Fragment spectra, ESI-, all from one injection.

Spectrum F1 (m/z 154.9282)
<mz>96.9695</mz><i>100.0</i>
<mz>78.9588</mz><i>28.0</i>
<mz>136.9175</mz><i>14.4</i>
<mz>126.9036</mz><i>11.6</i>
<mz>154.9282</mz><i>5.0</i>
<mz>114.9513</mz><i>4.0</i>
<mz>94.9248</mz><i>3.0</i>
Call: Reads as inorganic or metal-containing ion. Confidence 0.80.

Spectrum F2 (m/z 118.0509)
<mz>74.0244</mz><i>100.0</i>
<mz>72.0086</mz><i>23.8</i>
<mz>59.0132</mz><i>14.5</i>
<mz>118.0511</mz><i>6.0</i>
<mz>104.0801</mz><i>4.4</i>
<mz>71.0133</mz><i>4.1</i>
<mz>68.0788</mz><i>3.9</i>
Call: Tentatively threonine, CC(O)C(N)C(=O)O (C4H9NO3, [M-H]-). Class: Carboxylic acids and derivatives. Confidence 0.69.
Ranked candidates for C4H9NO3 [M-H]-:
threonine, CC(O)C(N)C(=O)O, p=0.69
something else, p=0.31
Peak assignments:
118.0511 = precursor
74.0244 = C2H4NO2-
72.0086 = C2H2NO2-
71.0133 = C3H3O2-
59.0132 = C2H3O2-

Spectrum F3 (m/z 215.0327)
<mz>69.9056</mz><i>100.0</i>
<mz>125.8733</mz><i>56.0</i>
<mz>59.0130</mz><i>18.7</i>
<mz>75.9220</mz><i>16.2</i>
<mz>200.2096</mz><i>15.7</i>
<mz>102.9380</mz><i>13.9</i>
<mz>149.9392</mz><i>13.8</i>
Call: Reads as inorganic or metal-containing ion. Confidence 0.65.

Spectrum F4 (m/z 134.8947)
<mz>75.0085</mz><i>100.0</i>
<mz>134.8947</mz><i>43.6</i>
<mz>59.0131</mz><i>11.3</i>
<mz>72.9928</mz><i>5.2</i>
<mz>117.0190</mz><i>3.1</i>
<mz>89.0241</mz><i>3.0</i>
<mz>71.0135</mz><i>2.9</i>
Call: Formula: undetermined. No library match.

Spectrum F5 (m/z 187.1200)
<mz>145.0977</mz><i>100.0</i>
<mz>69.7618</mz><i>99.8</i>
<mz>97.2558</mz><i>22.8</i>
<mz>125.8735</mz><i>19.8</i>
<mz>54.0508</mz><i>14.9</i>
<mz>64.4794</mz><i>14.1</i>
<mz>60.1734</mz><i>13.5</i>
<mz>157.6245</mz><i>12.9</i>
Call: C7H15N4O2-; most likely C7H16N4O2 as [M-H]-. No structure assigned. Much of the strong signal is not assigned to this ion.

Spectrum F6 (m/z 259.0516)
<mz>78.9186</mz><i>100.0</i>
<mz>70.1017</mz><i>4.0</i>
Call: Reads as inorganic or metal-containing ion. Confidence 0.65.

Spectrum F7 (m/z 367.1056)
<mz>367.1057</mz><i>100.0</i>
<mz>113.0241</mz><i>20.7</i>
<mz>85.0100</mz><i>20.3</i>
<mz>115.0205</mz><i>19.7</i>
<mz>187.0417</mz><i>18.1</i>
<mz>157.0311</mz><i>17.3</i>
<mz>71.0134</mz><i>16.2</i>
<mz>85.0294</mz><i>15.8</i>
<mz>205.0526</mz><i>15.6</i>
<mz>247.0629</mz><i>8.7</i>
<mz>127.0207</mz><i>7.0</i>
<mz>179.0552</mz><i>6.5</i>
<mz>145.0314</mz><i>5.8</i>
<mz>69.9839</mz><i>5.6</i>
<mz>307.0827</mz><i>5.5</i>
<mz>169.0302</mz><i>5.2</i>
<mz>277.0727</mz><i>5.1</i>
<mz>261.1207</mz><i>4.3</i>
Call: Losses from the precursor: C6H10O5 to 205.0526, C6H12O6 to 187.0417. Formula: undetermined. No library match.

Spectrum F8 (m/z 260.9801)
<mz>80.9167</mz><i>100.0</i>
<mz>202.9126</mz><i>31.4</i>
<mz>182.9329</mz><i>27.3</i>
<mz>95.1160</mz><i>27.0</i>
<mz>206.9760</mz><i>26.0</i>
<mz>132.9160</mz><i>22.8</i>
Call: Reads as inorganic or metal-containing ion. Confidence 0.65.

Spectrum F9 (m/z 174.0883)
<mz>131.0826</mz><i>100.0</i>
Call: [M-H]- of C6H13N3O3, probably Citrulline, NC(=O)NCCCC(N)C(=O)O. Confidence 0.80.
Ranked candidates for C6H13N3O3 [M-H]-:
Citrulline, NC(=O)NCCCC(N)C(=O)O, p=0.80
something else, p=0.20
Peak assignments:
131.0826 = C5H11N2O2-

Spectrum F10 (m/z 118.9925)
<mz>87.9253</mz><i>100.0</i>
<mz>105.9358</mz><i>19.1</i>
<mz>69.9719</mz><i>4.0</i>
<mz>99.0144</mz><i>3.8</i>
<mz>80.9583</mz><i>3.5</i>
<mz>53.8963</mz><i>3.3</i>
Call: Reads as inorganic or metal-containing ion. Confidence 0.65.

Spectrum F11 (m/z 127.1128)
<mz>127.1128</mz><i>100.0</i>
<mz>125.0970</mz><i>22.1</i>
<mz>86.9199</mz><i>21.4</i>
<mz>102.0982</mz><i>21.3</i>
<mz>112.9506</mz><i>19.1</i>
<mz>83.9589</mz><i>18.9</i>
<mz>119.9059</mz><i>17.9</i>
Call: Best ion formula, uncertain: C8H15O-.

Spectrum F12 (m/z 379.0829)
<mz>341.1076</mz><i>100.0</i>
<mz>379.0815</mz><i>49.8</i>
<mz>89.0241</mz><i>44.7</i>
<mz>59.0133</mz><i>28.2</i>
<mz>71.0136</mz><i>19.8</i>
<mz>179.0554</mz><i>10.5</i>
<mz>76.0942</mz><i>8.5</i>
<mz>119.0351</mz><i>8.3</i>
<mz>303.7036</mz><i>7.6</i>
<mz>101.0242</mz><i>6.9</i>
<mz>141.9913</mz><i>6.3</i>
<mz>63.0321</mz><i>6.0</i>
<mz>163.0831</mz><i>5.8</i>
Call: Formula: undetermined. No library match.

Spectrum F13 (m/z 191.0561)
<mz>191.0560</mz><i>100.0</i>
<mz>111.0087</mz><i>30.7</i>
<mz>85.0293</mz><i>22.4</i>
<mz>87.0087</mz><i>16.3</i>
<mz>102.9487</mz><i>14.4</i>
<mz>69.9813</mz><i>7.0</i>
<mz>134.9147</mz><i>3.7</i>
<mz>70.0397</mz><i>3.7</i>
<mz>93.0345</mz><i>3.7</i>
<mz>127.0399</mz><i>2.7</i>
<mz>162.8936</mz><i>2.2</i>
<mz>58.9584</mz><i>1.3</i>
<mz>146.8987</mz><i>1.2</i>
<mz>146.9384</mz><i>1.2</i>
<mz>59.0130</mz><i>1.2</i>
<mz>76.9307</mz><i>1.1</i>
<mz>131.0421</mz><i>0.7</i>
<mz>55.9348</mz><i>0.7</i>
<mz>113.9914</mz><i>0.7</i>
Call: [M-H]- of C7H12O6, probably Quinic acid, O=C(O)C1(O)CC(O)C(O)C(O)C1. Confidence 0.83.
Ranked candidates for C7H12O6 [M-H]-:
Quinic acid, O=C(O)C1(O)CC(O)C(O)C(O)C1, p=0.83
something else, p=0.17
Peak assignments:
191.0560 = precursor
127.0399 = C6H7O3-
111.0087 = C5H3O3-
93.0345 = C6H5O-
87.0087 = C3H3O3-
85.0293 = C4H5O2-

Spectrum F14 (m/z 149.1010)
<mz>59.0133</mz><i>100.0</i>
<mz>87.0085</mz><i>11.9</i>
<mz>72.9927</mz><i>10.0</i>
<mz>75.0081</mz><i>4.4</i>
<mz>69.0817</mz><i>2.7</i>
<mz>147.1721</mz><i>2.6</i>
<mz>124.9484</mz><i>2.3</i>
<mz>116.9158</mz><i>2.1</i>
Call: Formula: undetermined. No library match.

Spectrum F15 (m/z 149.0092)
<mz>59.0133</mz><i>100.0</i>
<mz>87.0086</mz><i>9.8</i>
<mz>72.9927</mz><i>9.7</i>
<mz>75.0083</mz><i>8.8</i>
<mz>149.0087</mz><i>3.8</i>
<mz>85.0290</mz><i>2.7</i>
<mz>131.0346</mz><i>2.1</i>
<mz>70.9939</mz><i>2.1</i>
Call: Formula: undetermined. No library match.
